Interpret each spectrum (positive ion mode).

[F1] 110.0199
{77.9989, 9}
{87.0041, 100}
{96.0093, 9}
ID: Likely magnesium adduct ion: MgC2H4N3O+. Confidence 0.92. Retention 4.3 min.

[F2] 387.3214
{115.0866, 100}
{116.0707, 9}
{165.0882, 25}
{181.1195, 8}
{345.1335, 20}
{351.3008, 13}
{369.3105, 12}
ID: Tentatively 3-hydroxyhexadecanoyl ornithine, CCCCCCCCCCCCCC(O)CC(=O)NC(CCCN)C(=O)O or a related isomer (C21H42N2O4, [M+H]+). Likely class: Carboxylic acids and derivatives. Confidence 0.59. Retention 4.4 min.
Possible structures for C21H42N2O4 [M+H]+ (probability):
- 3-hydroxyhexadecanoyl ornithine, CCCCCCCCCCCCCC(O)CC(=O)NC(CCCN)C(=O)O 0.10
- other 0.90
Fragment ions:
- 115.0866 = C5H11N2O+
- 116.0707 = C5H10NO2+
- 351.3008 = C21H39N2O2+
- 369.3105 = C21H41N2O3+

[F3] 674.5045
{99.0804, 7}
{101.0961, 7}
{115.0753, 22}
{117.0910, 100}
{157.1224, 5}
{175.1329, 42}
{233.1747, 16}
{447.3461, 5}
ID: Likely PPG (11), CC(O)COC(C)COC(C)COC(C)COC(C)COC(C)COC(C)COC(C)COC(C)COC(C)COC(C)CO (C33H68O12, [M+NH4]+). Likely class: Organooxygen compounds. Confidence 0.71. Retention 4.6 min.
Possible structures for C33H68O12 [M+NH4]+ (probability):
- PPG (11), CC(O)COC(C)COC(C)COC(C)COC(C)COC(C)COC(C)COC(C)COC(C)COC(C)COC(C)CO 0.71
- other 0.29
Fragment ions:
- 99.0804 = C6H11O+
- 101.0961 = C6H13O+
- 115.0753 = C6H11O2+
- 117.0910 = C6H13O2+
- 157.1224 = C9H17O2+
- 175.1329 = C9H19O3+
- 233.1747 = C12H25O4+

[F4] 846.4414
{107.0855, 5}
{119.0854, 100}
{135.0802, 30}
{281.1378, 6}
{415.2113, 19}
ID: Tentatively Dimethyldibenzylidene sorbitol, Cc1ccc(C2OC3COC(c4ccc(C)c(C)c4)OC3C(C(O)CO)O2)cc1C or a related isomer (C24H30O6, [2M+NH4]+). This ion alone may not settle the call. Confidence 0.51. Retention 4.5 min.
Fragment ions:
- 107.0855 = C8H11+
- 119.0854 = C9H11+
- 135.0802 = C9H11O+
- 281.1378 = C15H21O5+
- 415.2113 = C24H31O6+

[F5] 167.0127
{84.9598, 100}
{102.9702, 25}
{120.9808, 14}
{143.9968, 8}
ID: Likely inorganic or metal-containing ion. Confidence 0.80. Retention 4.2 min.

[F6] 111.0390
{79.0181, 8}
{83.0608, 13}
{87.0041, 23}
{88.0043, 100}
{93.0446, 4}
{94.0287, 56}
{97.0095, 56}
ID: No formula scored well. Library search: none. Retention 4.4 min.

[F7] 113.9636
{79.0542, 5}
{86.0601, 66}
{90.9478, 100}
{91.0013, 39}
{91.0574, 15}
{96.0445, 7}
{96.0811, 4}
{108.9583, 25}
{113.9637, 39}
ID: No formula scored well. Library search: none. Retention 4.4 min.

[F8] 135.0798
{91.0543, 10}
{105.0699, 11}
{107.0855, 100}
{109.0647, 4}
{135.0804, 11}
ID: Ion C9H11O+, likely [M+H]+ of C9H10O; structure open. Likely class: Benzene and substituted derivatives. Confidence 0.88. Retention 4.5 min.
Possible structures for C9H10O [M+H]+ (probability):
- 3,4-Dimethylbenzaldehyde, Cc1ccc(C=O)cc1C 0.15
- 2,4-Dimethylbenzaldehyde, Cc1ccc(C=O)c(C)c1 0.07
- 3,5-Dimethylbenzaldehyde, Cc1cc(C)cc(C=O)c1 0.04
- other 0.74
Fragment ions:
- 91.0543 = C7H7+
- 105.0699 = C8H9+
- 107.0855 = C8H11+
- 109.0647 = C7H9O+
- 135.0804 = C9H11O+ precursor

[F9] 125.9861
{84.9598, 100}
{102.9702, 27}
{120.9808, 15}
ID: Likely calcium adduct ion: CaC3H4NO2+. Confidence 0.65. Retention 4.2 min.

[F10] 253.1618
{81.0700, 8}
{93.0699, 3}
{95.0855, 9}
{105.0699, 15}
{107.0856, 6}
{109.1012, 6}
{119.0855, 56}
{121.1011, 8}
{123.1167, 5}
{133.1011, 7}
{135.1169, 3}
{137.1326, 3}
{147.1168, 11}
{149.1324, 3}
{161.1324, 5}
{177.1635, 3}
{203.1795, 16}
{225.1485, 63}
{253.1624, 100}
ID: By mass alone: 161.1324 C12H17+, 147.1168 C11H15+, 135.1169 C10H15+, 133.1011 C10H13+, 123.1167 C9H15+, 121.1011 C9H13+, 119.0855 C9H11+, 109.1012 C8H13+, 107.0856 C8H11+, 105.0699 C8H9+, 95.0855 C7H11+, 93.0699 C7H9+, 81.0700 C6H9+. No formula scored well. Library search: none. Retention 4.3 min.

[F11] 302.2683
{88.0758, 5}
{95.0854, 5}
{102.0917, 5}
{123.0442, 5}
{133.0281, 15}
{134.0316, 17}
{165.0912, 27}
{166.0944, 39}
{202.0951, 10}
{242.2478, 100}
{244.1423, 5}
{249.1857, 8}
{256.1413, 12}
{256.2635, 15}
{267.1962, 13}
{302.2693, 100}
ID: Ion formula probably C17H36NO3+. Retention 4.2 min.

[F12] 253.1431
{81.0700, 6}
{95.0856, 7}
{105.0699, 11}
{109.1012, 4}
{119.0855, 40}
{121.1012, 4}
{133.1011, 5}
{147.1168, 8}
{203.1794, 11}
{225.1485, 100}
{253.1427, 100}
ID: Ion C14H21O4+, likely [M+H]+ of C14H20O4; structure open. Confidence 0.90. Retention 4.3 min.
Fragment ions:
- 81.0700 = C6H9+
- 95.0856 = C7H11+
- 105.0699 = C8H9+
- 109.1012 = C8H13+
- 119.0855 = C9H11+
- 121.1012 = C9H13+
- 133.1011 = C10H13+
- 147.1168 = C11H15+
- 225.1485 = C13H21O3+
- 253.1427 = C14H21O4+ precursor

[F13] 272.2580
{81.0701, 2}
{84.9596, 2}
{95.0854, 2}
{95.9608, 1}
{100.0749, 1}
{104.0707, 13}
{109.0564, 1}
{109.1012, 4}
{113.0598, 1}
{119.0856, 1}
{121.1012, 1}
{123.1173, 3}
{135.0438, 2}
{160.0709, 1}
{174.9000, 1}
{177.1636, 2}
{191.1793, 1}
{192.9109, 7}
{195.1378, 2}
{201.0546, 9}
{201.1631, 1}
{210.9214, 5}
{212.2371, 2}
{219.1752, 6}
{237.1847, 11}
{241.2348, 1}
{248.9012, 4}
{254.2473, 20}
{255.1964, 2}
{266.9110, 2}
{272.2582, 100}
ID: Composition C16H34NO2+; not identified further. Retention 4.1 min.

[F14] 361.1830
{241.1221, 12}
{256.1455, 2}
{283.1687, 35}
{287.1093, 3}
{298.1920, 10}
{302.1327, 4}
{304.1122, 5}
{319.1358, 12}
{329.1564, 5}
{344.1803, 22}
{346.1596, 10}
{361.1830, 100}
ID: Mass differences fit CH4O to 329.1564, C3H6 to 319.1358. Tentative formulas, best first: C21H29O3S+, score 0.87. Assuming C21H29O3S+: peaks explained: 329.1564 C20H25O2S+, 319.1358 C18H23O3S+, 287.1093 C17H19O2S+, 283.1687 C19H23O2+, 241.1221 C16H17O2+. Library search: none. Retention 4.3 min.

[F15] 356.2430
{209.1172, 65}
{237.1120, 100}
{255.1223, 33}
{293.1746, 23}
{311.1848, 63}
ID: Ion C19H34NO5+, likely [M+NH4]+ of C19H30O5; structure open. Confidence 0.87. Retention 4.2 min.
Fragment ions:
- 209.1172 = C12H17O3+
- 255.1223 = C13H19O5+
- 293.1746 = C17H25O4+
- 311.1848 = C17H27O5+

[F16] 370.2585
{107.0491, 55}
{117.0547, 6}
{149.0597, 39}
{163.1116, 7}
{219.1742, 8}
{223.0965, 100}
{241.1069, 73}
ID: Composition C20H36NO5+; not identified further. Confidence 0.98. Retention 4.4 min.
Fragment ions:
- 107.0491 = C7H7O+
- 117.0547 = C5H9O3+
- 149.0597 = C9H9O2+
- 163.1116 = C11H15O+
- 219.1742 = C15H23O+
- 241.1069 = C12H17O5+

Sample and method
Organism or sample type: Homo sapiens
MS platform: Q Exactive
Method: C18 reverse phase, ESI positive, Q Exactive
Extract: methanol-water (1:1)
Clinical group: no disease reported
Material: tooth powder
Data set: phase2 1000 teeth
